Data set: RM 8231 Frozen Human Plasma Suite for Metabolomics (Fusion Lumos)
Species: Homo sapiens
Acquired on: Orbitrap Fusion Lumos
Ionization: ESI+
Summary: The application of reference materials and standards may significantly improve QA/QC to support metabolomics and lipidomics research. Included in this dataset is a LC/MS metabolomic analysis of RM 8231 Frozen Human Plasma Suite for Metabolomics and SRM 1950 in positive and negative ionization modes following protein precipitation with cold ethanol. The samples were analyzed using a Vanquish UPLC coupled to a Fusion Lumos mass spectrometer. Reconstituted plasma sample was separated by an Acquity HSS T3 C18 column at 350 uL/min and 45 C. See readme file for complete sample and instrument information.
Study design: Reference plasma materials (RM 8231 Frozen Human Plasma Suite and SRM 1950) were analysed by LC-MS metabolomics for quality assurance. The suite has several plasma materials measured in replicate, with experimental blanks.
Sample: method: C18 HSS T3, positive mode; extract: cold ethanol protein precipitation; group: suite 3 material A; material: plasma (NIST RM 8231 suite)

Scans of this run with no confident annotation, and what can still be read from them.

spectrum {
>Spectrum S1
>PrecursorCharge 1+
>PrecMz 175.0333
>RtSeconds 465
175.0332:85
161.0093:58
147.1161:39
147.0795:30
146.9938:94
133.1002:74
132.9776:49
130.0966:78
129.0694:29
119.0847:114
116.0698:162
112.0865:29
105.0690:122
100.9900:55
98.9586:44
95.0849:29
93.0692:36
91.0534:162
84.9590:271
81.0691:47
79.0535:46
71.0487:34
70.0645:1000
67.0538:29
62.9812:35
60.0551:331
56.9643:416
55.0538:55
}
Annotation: No confident formula. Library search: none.

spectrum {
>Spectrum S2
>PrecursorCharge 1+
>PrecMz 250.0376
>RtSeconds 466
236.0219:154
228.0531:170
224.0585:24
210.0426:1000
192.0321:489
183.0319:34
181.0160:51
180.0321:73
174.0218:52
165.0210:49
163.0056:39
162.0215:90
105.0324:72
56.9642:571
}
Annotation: Likely calcium adduct ion: CaC10H12NO4+. Estimated probability 0.83.

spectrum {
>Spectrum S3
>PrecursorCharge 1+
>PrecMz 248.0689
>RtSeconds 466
248.0685:329 precursor
202.0759:41
132.0103:21
130.0063:69 C3H4N3OS+
128.0443:283 C4H6N3O2+ from *n1c([N+](=O)[O-])cnc1C
121.0307:656 C4H9O2S+ from *CCS(=O)(=O)CC
110.0828:86
109.0753:21
108.0674:24
105.0325:1000 C7H5O+
104.9626:23
97.0096:28
95.0479:94 C6H7O+
92.9997:31
82.0516:81
81.0690:34
77.0381:23
56.9643:23
55.9339:38
}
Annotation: [M+H]+ of C8H13N3O4S, probably tinidazole, CCS(=O)(=O)CCn1c([N+](=O)[O-])cnc1C. Class: Azoles. Estimated probability 0.86.
Candidates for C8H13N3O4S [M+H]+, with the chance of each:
0.86 tinidazole, CCS(=O)(=O)CCn1c([N+](=O)[O-])cnc1C
0.14 other

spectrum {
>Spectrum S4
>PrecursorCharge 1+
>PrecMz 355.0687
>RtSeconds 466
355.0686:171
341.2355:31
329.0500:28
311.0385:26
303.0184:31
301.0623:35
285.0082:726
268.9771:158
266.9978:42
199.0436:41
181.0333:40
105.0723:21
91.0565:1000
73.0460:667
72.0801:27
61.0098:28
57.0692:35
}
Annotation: Likely siloxane background ion. Estimated probability 0.95.

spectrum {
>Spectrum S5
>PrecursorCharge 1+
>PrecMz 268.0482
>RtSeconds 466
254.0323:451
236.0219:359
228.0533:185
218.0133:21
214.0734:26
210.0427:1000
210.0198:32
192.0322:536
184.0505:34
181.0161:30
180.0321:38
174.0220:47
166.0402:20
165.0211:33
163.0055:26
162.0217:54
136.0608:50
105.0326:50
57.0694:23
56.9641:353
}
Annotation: Likely calcium adduct ion: CaC10H14NO5+. Estimated probability 0.79.

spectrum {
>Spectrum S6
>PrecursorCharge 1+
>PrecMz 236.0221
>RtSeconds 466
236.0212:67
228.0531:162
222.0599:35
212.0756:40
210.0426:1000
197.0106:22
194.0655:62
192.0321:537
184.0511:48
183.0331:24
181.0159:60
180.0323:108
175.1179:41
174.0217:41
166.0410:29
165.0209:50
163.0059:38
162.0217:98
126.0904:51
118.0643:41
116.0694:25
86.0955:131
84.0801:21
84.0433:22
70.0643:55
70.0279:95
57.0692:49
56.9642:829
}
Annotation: Likely calcium adduct ion: CaC9H10NO4+. Estimated probability 0.69.

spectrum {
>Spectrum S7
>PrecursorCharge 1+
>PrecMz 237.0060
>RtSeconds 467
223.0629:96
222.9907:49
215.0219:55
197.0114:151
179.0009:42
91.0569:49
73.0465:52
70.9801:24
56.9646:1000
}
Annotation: Likely calcium adduct ion: CaC9H9O5+. A better scan would help confirm this. Estimated probability 0.78.

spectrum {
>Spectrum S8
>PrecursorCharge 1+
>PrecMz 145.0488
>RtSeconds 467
145.0487:59 precursor
135.0068:54
130.9994:34
130.9809:108
130.0767:37
127.0379:113 C6H7O3+ (loss of H2O)
117.0690:114
116.9962:69
116.9653:49
115.0532:75
105.0690:58
102.9693:172
101.0223:46 C4H5O3+ (loss of C2H4O)
99.0432:721 C5H7O2+ (loss of CH2O2)
98.9857:53
91.0535:69
88.0748:59
85.0276:156 C4H5O2+ (loss of C2H4O2)
84.9589:1000
83.0120:220 C4H3O2+ (loss of C2H6O2)
81.0328:131 C5H5O+ (loss of CH2O2 + H2O)
71.0485:370 C4H7O+ (loss of C2H2O3)
71.0121:78 C3H3O2+ (loss of C3H6O2)
69.0329:70 C4H5O+ (loss of C2H4O3)
57.0330:160 C3H5O+ (loss of C3H4O3)
56.9643:526
55.0174:229 C3H3O+ (loss of C3H6O3)
53.0381:274 C4H5+ (loss of C2H4O4)
}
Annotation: The ion is C6H9O4+. May be an in-source fragment. Estimated probability 0.99.
